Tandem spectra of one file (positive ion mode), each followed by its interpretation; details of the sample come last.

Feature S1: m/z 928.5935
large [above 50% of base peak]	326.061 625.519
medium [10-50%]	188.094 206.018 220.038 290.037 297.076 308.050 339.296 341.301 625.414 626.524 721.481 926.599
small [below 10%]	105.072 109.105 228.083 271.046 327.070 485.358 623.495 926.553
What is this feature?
Ion formula probably C49H87NO13P+. Eluted at 8.8 min.
Possible structures for C49H86NO13P [M+H]+ (probability): CCC=CCC=CCC=CCC=CCC=CCCCC(=O)OC(COC(=O)CCCCCCCCCCCCCCCCC)COP(=O)(O)OCCNCC1(O)OCC(O)C(O)C1O: 11%; something else: 89%
Peaks: 271.046 = C11H11O8+; 297.076 = C17H13O5+

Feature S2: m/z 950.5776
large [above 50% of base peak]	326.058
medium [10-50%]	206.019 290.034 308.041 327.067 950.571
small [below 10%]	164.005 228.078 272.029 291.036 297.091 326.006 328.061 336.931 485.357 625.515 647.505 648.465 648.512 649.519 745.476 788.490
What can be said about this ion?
C49H86NNaO13P+; most likely C49H86NO13P as [M+Na]+. No structure assigned. Eluted at 8.7 min.
Possible structures for C49H86NO13P [M+Na]+ (probability): CCCCCC=CCC=CCC=CCC=CCCCC(=O)OC(COC(=O)CCCCCCCC=CCCCCCCCC)COP(=O)(O)OCCNCC1(O)OCC(O)C(O)C1O (in silico): 16%; CCCCCC=CCC=CCC=CCC=CCCCC(=O)OCC(COP(=O)(O)OCCNCC1(O)OCC(O)C(O)C1O)OC(=O)CCCCCCCC=CCCCCCCCC (in silico): 3%; something else: 81%
Peaks: 206.019 = C4H10NNaO5P+; 272.029 = C8H12NNaO6P+; 308.041 = C13H10NO8+; 950.571 = precursor

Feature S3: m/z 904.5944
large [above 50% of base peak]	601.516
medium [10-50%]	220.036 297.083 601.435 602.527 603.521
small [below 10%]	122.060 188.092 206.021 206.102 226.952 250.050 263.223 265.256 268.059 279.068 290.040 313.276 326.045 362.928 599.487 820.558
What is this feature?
C47H87NO13P+; most likely C47H86NO13P as [M+H]+. No structure assigned. A better scan would help confirm this. Eluted at 8.8 min.
Peaks: 122.060 = C7H8NO+; 188.092 = C8H14NO4+; 206.021 = C6H9NO5P+; 206.102 = C8H16NO5+; 220.036 = C7H11NO5P+; 250.050 = C15H8NO3+; 263.223 = C14H31O4+; 599.487 = C35H67O7+; 601.516 = C39H69O4+; 602.527 = C35H73NO4P+

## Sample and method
Source given for the study: animalia
MS platform: maXis
Preparation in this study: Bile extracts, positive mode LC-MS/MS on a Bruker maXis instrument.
Material: bile
Method: positive mode LC-MS/MS, maXis
Data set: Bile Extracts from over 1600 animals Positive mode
